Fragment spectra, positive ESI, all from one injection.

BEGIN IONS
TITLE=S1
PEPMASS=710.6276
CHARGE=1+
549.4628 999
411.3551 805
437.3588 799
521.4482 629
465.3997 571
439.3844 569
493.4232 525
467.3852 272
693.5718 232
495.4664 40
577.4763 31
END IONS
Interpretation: Ion formula C43H84NO6+; adduct and structure open. RT = 25.3 min

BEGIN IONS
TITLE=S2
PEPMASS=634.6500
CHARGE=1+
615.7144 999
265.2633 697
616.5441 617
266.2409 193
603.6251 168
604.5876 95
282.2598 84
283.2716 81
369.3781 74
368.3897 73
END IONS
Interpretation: Ion formula probably C42H84NO2+. A better scan would help confirm this. Some main peaks are unassigned, so the spectrum may be mixed. RT = 25.3 min

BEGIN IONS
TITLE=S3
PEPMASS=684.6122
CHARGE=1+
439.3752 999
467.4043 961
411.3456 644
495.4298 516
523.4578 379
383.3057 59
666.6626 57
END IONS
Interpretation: Ion formula C41H82NO6+; adduct and structure open. RT = 25.2 min

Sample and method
Instrument: LTQ Velos ETD
Run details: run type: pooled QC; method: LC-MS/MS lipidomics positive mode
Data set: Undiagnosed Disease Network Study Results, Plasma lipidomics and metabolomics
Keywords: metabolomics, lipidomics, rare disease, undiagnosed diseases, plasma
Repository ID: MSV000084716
